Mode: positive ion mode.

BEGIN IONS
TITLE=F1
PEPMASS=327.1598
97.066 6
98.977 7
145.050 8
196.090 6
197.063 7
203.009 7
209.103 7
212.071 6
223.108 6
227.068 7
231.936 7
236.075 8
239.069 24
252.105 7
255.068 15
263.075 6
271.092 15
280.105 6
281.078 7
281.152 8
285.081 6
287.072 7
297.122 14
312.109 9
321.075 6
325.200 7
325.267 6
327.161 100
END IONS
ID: Ion formula probably C20H23O4+. Eluted at 247 s.

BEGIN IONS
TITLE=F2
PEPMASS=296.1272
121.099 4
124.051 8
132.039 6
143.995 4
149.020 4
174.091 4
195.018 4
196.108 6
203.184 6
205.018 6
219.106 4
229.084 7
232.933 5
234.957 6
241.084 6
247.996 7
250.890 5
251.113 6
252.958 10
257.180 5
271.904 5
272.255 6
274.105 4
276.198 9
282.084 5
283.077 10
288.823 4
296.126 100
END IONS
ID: Ion formula probably C16H19NNaO3+. This ion alone may not settle the call. Eluted at 247 s.

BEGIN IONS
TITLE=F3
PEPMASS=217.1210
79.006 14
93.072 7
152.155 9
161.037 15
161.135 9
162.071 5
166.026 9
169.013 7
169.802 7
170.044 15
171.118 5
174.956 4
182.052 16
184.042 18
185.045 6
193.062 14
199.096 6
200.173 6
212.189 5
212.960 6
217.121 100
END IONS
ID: Composition C12H18NaO2+; not identified further. This ion alone may not settle the call. Eluted at 260 s.

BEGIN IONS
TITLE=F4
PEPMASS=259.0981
143.086 2 C11H11+ loss of C4H4O4
171.081 3 C12H11O+ loss of C3H4O3
177.057 2
187.033 2
187.063 4
188.073 2
189.056 8 C11H9O3+ loss of C4H6O
199.079 2
201.035 2
201.059 6
202.028 4
203.034 2 C11H7O4+ loss of C4H8
205.052 3 C11H9O4+ loss of C4H6
213.055 5 C13H9O3+ loss of C2H6O
215.056 2
215.083 2
216.929 3
217.051 9 C12H9O4+ loss of C3H6
218.046 2
227.068 4
228.073 3
229.050 20 C13H9O4+ loss of C2H6
230.057 2
234.939 3
234.949 3
244.067 3
252.953 5
259.098 100 C15H15O4+ (precursor)
END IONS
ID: C15H15O4+; most likely C15H14O4 as [M+H]+. No structure assigned. Estimated probability 0.70. Eluted at 253 s.

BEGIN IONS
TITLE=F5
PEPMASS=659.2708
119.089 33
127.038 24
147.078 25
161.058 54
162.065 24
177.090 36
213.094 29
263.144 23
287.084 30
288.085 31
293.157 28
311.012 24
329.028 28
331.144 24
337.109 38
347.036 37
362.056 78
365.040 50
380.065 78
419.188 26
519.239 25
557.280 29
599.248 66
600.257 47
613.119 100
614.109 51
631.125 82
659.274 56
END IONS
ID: Neutral losses: C2H4O2 to 599.248. No confident formula. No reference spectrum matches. Eluted at 251 s.

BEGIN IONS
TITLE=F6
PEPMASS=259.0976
81.909 3
147.079 6
165.063 2
177.056 5 C10H9O3+ loss of C5H6O
186.940 2
187.038 4 C11H7O3+ loss of C4H8O
187.073 3
189.056 9 C11H9O3+ loss of C4H6O
195.053 2
201.054 3 C12H9O3+ loss of C3H6O
203.108 3 C13H15O2+ loss of C2O2
205.050 8 C11H9O4+ loss of C4H6
213.055 4 C13H9O3+ loss of C2H6O
214.056 3
215.059 4
217.051 3 C12H9O4+ loss of C3H6
226.064 6
227.074 8
228.073 5
229.009 2
229.051 28 C13H9O4+ loss of C2H6
230.052 5
243.059 3
244.072 5
252.947 3
253.947 4
254.958 2
259.098 100 C15H15O4+ (precursor)
END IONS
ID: C15H15O4+; most likely C15H14O4 as [M+H]+. No structure assigned. Estimated probability 0.71. Eluted at 250 s.

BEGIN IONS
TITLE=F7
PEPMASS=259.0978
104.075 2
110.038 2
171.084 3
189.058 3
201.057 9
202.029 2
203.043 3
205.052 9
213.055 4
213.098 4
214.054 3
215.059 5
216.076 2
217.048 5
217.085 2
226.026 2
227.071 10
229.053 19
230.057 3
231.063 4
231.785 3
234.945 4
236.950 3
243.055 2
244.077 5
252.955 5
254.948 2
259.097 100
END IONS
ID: Ion formula probably C15H15O4+. Eluted at 254 s.

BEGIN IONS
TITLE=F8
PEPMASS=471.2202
98.977 1
152.990 1
155.091 1
159.006 1
207.066 1 C11H11O4+
223.158 1
227.090 11
228.097 1
237.032 1
242.083 1
245.142 4
246.146 1
258.104 1
267.124 3
279.146 1 C12H23O7+ loss of C9H13NaO3
304.110 1
362.069 1
380.091 1
386.170 1
391.184 1
396.144 1
408.142 1
417.160 1
425.194 1
426.153 2
426.655 3
469.242 1
471.220 100 C21H36NaO10+ (precursor)
END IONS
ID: Ion formula probably C21H36NaO10+. This scan alone may not settle the call. Estimated probability 0.85. Eluted at 252 s.

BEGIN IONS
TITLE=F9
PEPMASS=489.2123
123.084 8
148.088 7
161.061 57 C10H9O2+
163.114 9
165.094 8
187.112 12 C13H15O+
193.052 8
205.049 15 C11H9O4+
211.116 9
215.071 10 C13H11O3+
217.123 10 C14H17O2+
218.124 8
233.093 12
273.069 8
337.179 8 C22H25O3+ loss of C4H8O6
341.214 12 C22H29O3+ loss of C4H4O6
369.168 8 C22H25O5+ loss of C4H8O4
370.176 8
383.195 7
411.209 9
425.198 14 C25H29O6+ loss of CH2O2 + H2O
427.209 24
429.226 11
443.210 20 C25H31O7+ loss of CH2O2
445.221 11 C25H33O7+ loss of CO2
455.204 12
471.204 19 C26H31O8+ loss of H2O
489.212 100 C26H33O9+ (precursor)
END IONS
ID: Ion formula probably C26H33O9+. Estimated probability 0.65. Eluted at 260 s.
Candidates for C26H32O9 [M+H]+, with the chance of each: Limonoate A-ring-lactone, CC1(C)OC2CC(=O)OCC23C1CC(=O)C1(C)C3CCC(C)(C(O)c2ccoc2)C12OC2C(=O)O, p=0.20 | isolimonoic acid, CC1(C)OCC2(C(O)CC(=O)O)C1CC(=O)C1(C)C2CCC2(C)C(c3ccoc3)OC(=O)C3OC321, p=0.09 | Ichangin, CC(C)(O)C1CC(=O)C2(C)C(CCC3(C)C(c4ccoc4)OC(=O)C4OC432)C12COC(=O)CC2O, p=0.06 | not listed, p=0.65

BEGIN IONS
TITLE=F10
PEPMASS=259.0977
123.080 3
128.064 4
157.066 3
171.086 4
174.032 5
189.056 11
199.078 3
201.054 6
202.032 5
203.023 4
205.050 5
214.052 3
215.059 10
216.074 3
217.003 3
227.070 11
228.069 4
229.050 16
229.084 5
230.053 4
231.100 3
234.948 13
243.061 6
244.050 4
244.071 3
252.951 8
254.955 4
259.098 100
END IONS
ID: Ion formula probably C15H15O4+. Eluted at 252 s.

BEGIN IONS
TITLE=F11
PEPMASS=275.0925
128.069 2
133.026 2
159.083 5
169.071 3
187.076 2 C12H11O2+ loss of C3H4O3
188.073 2
191.035 3 C10H7O4+ loss of C5H8O
202.085 4
205.051 4 C11H9O4+ loss of C4H6O
206.022 3
213.069 2
215.041 2
215.077 3
217.042 2
218.022 11
221.044 18 C11H9O5+ loss of C4H6
222.049 2
225.055 3 C14H9O3+ loss of CH6O2
229.087 4 C14H13O3+ loss of CH2O2
231.029 2 C12H7O5+ loss of C3H8
233.049 3
234.953 3
243.062 2
245.047 17 C13H9O5+ loss of C2H6
247.105 3
256.134 6
260.069 9
275.092 100 C15H15O5+ (precursor)
END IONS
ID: Ion formula probably C15H15O5+. Estimated probability 0.64. Eluted at 258 s.
Candidates for C15H14O5 [M+H]+, with the chance of each: Ptaerochromenol, CC1(C)C=Cc2c(cc(O)c3c(=O)cc(CO)oc23)O1, p=0.14 | 2-(2,3,6-trimethoxyphenyl)cyclohexa-2,5-diene-1,4-dione, COc1ccc(OC)c(C2=CC(=O)C=CC2=O)c1OC, p=0.03 | not listed, p=0.83

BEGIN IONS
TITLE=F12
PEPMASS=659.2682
105.074 20
148.087 17
151.149 16 C11H19+
161.066 18
161.933 21
201.170 20
203.069 21
219.022 21
227.160 16
253.157 19 C16H22NaO+
255.137 24
267.136 17 C16H20NaO2+
273.061 18
281.154 16
302.107 16
317.058 17
337.114 21
394.223 16
436.141 16
522.203 16
563.212 22
568.844 17
581.241 18
638.197 28
647.260 16
649.761 16
657.281 26
659.273 100 C32H44NaO13+ (precursor)
END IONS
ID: C32H44NaO13+; most likely C32H44O13 as [M+Na]+. No structure assigned. This ion alone may not settle the call. Estimated probability 0.78. Eluted at 261 s.

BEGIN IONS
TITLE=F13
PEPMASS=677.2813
129.073 18
131.049 17
139.047 18
149.095 18
161.058 32 C8H10NaO2+
187.076 15 C12H11O2+
203.072 18 C12H11O3+
219.064 16 C10H12NaO4+
229.086 20
235.116 15
242.119 17
261.127 15
264.139 32
282.150 30
288.091 34
291.152 19
299.171 16 C12H27O8+
391.197 16
413.198 15
419.180 15 C15H31O13+
437.203 16
515.226 19 C26H36NaO9+ loss of C6H10O5
571.254 16
582.244 14
599.251 100
600.253 19
659.273 28 C32H44NaO13+ loss of H2O
677.286 77 C32H46NaO14+ (precursor)
END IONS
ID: Ion formula probably C32H46NaO14+. This ion alone may not settle the call. Estimated probability 0.62. Eluted at 251 s.

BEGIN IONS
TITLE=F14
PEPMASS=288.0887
113.059 5
166.979 8
173.090 4
177.057 4 C10H9O3+ loss of C5H5NO2
185.001 5
191.038 4
201.010 4
227.075 4
230.048 24 C12H8NO4+ loss of C3H6O
233.108 4
234.951 5
239.012 4
245.076 7
248.040 4
255.050 7
256.061 8 C14H10NO4+ loss of CH4O
258.041 65 C13H8NO5+ loss of C2H6
259.038 5
260.058 6 C13H10NO5+ loss of C2H4
263.076 4
266.062 6
271.046 5
272.079 10
273.063 23
273.093 5
274.067 6
283.958 5
288.088 100 C15H14NO5+ (precursor)
END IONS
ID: C15H14NO5+; most likely C15H13NO5 as [M+H]+. No structure assigned. This scan alone may not settle the call. Estimated probability 0.86. Eluted at 244 s.
Candidates for C15H13NO5 [M+H]+, with the chance of each: Citrusinine II, COc1c(O)cc(O)c2c(=O)c3cccc(O)c3n(C)c12, p=0.22 | Grandisine III, COc1c(O)ccc2c(=O)c3c(O)cc(O)cc3n(C)c12, p=0.07 | methyl 4,9-dimethoxyfuro[2,3-g]isoquinoline-2-carboxylate, COC(=O)c1cc2c(OC)c3cnccc3c(OC)c2o1, p=0.05 | 1,3,5-trihydroxy-2-methoxy-10-methylacridin-9-one, COc1c(O)cc2c(c1O)c(=O)c1cccc(O)c1n2C, p=0.04 | not listed, p=0.62

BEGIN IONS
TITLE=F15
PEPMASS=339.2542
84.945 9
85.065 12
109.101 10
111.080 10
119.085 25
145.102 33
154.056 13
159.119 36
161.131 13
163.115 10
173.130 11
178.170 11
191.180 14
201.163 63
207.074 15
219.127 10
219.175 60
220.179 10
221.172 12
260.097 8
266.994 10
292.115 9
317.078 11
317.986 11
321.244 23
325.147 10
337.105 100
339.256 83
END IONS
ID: Ion formula probably C20H35O4+. Eluted at 257 s.

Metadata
Sample origin: Citrus sinensis
Acquired on: maXis 4G
Preparation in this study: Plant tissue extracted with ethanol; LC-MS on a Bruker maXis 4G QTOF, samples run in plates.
Material: Roots
Hlb disease rating: 1
Strain: Hamlin
Genotype: rootstock: Swingle
Health: Survivor
Title: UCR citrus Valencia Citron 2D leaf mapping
